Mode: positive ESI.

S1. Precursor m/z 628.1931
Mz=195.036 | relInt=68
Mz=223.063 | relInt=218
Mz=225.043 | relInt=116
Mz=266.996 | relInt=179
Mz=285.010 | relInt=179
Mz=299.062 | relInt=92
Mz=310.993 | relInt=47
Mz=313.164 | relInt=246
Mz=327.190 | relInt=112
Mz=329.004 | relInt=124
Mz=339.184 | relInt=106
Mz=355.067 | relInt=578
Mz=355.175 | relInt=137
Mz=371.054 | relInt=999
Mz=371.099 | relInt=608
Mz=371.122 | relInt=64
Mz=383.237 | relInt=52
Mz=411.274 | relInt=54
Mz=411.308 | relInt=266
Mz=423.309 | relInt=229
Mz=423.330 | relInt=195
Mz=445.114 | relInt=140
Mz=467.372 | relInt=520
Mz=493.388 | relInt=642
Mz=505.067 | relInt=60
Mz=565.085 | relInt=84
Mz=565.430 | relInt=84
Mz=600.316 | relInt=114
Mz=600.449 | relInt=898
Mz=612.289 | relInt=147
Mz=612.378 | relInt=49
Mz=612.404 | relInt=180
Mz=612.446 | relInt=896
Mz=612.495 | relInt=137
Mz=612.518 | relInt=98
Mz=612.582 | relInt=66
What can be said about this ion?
Reads as siloxane background ion. This scan alone may not settle the call. Estimated probability 0.93. Eluted at 4.0 min.

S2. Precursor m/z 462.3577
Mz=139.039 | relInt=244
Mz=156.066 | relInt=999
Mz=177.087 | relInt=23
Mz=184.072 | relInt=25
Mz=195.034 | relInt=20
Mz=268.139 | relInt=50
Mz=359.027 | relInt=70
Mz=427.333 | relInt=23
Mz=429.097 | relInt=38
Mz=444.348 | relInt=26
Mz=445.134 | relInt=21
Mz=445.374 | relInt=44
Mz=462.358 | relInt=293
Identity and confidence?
Formula candidates: C28H48NO4+ (50% of fragment height); C25H52NO4S+ (57% of fragment height). If right, neutral C28H47NO4, [M+H]+. Eluted at 3.7 min.

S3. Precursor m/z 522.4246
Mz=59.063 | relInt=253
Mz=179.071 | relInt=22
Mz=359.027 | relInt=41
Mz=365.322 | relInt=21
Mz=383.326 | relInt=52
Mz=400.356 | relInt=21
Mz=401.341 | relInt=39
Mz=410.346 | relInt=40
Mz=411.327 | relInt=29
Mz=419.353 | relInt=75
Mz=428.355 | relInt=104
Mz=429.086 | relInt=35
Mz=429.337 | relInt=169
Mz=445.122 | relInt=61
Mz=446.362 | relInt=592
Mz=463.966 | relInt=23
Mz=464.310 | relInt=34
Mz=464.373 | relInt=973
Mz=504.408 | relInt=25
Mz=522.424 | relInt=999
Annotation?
Formula candidates: C30H56N3O4+ (68% of fragment height). Eluted at 4.3 min.

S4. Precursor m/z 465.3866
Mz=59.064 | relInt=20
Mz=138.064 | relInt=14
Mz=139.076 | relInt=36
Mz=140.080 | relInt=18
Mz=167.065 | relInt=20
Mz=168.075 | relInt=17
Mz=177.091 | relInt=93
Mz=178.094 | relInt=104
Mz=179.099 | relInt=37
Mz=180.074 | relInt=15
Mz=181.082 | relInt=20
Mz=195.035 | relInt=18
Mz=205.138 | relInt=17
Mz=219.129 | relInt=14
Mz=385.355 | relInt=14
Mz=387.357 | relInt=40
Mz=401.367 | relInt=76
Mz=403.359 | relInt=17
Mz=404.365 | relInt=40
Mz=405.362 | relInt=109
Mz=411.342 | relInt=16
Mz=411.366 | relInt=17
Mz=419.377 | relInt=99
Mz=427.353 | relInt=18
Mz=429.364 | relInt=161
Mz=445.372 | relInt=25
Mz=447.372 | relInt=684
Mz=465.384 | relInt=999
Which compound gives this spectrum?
Tentative composition C29H51O4+. What was isolated is the M+2 isotope of that ion. Eluted at 3.5 min.

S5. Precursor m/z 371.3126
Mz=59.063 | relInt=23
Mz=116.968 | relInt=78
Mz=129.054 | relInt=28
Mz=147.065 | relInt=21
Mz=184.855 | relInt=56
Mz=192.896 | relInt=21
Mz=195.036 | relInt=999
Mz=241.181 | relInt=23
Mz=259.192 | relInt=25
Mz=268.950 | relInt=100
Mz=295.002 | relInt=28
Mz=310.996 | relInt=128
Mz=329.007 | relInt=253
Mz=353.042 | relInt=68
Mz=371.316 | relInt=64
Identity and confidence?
Tentative composition C22H43O4+. This scan alone may not settle the call. Much of the strong signal is not assigned to this ion. Eluted at 4.2 min.

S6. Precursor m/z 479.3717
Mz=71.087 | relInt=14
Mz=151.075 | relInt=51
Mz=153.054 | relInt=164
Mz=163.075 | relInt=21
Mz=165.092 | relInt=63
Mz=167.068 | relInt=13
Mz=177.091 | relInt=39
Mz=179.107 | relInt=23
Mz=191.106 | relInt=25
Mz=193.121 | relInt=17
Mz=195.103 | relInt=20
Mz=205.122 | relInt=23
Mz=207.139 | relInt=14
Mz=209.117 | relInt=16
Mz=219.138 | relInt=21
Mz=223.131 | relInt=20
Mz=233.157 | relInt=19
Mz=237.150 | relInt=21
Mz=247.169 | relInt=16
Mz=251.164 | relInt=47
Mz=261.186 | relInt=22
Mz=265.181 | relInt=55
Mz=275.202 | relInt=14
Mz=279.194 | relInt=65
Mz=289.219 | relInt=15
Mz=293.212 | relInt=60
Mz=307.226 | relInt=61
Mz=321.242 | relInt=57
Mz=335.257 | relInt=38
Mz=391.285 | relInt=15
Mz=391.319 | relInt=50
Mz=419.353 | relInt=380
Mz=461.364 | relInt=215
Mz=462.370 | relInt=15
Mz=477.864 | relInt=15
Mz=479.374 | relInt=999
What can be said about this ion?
Mass differences fit H2O to 461.364, C2H4O2 to 419.353. C29H51O5+; most likely C29H50O5 as [M+H]+. No structure assigned. Estimated probability 0.84. Eluted at 4.2 min.

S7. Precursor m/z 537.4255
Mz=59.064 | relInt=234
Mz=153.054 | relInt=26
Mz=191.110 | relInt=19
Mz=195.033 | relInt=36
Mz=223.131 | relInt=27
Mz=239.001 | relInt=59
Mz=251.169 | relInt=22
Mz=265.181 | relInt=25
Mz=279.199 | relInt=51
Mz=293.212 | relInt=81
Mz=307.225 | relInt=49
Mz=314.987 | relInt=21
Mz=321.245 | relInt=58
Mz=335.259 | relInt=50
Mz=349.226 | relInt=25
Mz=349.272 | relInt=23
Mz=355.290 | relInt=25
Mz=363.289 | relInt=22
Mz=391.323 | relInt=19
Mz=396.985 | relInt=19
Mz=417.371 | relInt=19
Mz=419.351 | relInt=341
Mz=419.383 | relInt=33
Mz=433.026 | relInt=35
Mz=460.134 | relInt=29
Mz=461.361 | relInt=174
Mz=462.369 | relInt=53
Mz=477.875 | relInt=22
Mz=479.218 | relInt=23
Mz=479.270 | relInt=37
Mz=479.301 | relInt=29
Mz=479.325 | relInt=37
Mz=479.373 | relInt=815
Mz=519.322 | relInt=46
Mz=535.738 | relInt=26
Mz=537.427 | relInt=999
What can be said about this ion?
Formula candidates: C31H57N2O5+ (64% of fragment height). Eluted at 4.2 min.

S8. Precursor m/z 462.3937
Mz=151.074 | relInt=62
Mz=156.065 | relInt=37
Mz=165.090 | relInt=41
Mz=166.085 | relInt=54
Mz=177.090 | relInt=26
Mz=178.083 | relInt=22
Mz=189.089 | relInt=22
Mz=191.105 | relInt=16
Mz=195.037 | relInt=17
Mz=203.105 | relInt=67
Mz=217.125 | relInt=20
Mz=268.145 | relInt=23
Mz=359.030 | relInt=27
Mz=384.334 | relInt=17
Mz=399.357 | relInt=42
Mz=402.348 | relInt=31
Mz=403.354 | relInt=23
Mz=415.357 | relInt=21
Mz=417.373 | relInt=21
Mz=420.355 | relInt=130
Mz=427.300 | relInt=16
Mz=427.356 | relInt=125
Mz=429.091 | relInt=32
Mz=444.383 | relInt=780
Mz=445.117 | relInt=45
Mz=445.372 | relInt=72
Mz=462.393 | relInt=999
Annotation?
Mass differences fit H2O to 444.383, H2O + NH3 to 427.356. Tentative composition C29H52NO3+. Estimated probability 0.67. Eluted at 4.2 min.

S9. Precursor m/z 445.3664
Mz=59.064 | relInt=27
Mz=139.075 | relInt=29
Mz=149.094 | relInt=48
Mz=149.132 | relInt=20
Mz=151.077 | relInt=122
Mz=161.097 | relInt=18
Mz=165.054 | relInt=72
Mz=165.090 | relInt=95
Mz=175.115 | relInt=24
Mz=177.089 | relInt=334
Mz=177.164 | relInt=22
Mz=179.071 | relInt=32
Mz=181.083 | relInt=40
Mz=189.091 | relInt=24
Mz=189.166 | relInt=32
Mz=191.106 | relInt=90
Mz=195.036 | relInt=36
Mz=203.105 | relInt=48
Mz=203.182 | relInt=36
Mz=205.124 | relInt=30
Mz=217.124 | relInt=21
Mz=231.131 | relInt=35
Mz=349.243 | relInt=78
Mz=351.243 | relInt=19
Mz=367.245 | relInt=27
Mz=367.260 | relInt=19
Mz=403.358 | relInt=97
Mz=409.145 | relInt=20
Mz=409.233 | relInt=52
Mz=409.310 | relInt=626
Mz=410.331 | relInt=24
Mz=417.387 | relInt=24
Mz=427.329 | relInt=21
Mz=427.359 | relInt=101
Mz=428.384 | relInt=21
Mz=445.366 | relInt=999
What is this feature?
Mass differences fit H2O to 427.359, C2H2O to 403.358. Tentative composition C29H49O3+. Eluted at 3.4 min.

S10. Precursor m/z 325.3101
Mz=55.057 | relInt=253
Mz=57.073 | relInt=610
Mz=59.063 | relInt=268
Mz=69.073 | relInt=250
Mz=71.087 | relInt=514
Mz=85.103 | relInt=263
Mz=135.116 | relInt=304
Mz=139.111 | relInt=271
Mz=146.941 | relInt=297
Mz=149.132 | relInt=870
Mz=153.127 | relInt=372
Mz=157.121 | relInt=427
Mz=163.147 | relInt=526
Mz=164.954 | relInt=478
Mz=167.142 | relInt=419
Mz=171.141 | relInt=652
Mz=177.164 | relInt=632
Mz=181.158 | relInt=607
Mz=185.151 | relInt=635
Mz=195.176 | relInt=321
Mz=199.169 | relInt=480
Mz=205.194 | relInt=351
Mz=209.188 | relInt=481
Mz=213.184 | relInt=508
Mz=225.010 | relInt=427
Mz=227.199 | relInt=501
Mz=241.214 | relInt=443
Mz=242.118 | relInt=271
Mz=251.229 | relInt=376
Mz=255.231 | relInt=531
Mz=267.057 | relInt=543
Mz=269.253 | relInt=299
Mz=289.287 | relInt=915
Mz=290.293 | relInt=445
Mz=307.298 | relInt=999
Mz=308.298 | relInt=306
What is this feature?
Formula candidates: C21H41O2+ (53% of fragment height). If right, neutral C21H40O2, [M+H]+. Eluted at 4.0 min.

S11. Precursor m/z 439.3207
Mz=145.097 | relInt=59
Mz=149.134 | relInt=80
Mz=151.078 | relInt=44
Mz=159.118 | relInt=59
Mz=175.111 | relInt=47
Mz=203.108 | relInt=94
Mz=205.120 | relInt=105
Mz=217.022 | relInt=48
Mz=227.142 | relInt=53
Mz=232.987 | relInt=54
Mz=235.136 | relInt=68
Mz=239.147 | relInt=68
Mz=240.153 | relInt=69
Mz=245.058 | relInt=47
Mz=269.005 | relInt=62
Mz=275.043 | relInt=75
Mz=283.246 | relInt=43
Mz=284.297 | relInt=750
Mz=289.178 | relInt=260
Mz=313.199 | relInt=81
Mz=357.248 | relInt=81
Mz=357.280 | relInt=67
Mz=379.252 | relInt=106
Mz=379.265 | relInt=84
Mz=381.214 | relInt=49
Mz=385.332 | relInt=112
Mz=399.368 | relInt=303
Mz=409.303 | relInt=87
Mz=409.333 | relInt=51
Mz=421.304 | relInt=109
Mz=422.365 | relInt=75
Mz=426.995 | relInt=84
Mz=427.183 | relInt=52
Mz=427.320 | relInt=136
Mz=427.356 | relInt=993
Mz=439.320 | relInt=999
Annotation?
Small ions: 159.118 C12H15+, 149.134 C11H17+. Eluted at 3.5 min.

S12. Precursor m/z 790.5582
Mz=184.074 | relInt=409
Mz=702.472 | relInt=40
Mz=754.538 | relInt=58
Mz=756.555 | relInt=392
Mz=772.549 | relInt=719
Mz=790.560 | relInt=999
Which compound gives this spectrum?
Mass differences fit H2O to 772.549. Tentative composition C42H81NO10P+. Estimated probability 0.69. Eluted at 4.4 min.

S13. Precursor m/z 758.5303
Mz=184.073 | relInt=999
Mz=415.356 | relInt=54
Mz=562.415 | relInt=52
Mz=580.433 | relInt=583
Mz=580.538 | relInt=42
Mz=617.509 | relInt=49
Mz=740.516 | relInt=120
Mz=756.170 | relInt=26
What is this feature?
Tentative composition C41H77NO9P+. Eluted at 4.3 min.

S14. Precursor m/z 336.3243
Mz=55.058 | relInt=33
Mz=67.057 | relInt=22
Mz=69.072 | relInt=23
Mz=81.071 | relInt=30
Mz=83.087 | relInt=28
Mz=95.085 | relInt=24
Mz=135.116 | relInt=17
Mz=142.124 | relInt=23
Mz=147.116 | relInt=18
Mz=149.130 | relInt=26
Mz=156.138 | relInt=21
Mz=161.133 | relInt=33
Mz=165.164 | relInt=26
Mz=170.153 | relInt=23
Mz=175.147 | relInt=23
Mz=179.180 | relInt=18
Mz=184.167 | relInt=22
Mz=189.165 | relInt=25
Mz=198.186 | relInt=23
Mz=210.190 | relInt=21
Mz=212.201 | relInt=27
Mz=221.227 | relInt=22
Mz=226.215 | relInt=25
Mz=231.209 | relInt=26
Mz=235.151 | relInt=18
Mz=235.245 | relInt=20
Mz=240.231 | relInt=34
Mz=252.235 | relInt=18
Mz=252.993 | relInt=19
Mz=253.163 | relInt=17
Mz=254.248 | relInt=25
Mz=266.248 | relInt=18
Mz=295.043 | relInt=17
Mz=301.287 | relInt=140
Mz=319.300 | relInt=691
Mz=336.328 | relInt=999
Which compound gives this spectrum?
Mass differences fit NH3 to 319.300, H2O + NH3 to 301.287. Tentative composition C22H42NO+. Estimated probability 0.82. Eluted at 3.9 min.

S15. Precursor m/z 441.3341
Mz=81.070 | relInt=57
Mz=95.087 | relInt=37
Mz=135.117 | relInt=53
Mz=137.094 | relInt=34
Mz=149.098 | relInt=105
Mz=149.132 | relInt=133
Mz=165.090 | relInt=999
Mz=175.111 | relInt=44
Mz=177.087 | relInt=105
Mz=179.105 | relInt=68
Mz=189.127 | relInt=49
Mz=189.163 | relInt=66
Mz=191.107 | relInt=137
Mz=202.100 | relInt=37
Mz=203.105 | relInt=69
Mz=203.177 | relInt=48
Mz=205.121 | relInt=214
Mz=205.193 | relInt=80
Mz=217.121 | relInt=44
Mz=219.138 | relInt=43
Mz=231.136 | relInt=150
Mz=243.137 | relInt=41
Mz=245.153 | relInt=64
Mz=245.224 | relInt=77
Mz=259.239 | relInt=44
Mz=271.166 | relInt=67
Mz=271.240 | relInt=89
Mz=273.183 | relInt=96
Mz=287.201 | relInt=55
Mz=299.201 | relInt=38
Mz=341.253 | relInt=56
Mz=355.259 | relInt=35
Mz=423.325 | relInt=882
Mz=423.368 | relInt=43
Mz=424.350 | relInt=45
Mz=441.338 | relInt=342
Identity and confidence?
Mass differences fit H2O to 423.325. C29H45O3+; most likely C29H44O3 as [M+H]+. No structure assigned. Estimated probability 0.74. Eluted at 4.0 min.
Candidates for C29H44O3 [M+H]+, with the chance of each: Vatiquinone, CC(C)=CCCC(C)=CCCC(C)=CCCC(C)(O)CCC1=C(C)C(=O)C(C)=C(C)C1=O (0.34); 13'-hydroxy-alpha-tocotrienol, CC(=CCCC(C)=CCCC(C)=CCCC1(C)CCc2c(C)c(O)c(C)c(C)c2O1)CO (0.06); something else (0.60)

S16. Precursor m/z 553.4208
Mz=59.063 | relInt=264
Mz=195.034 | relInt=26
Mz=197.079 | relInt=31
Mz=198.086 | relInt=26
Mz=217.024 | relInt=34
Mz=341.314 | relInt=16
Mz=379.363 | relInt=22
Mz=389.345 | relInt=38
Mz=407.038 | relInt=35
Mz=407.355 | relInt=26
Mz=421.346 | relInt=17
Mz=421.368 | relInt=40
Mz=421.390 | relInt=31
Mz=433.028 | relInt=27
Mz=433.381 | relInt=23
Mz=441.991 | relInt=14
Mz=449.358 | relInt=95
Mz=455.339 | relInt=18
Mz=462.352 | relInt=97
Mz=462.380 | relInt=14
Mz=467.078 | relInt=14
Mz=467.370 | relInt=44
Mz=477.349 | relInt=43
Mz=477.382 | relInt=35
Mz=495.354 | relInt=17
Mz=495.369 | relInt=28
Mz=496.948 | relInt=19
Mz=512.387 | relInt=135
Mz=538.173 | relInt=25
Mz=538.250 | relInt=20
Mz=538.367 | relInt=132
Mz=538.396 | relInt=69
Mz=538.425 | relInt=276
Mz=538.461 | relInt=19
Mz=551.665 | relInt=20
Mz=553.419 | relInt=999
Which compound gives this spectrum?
Tentative composition C31H57N2O6+. This ion alone may not settle the call. Eluted at 3.9 min.

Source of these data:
Organism or sample type: Rattus norvegicus
Preparation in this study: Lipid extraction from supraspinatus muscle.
Time: 60 days after surgery
Health: rotator cuff tear
Material: supraspinatus muscle
Setting: left shoulder
Study: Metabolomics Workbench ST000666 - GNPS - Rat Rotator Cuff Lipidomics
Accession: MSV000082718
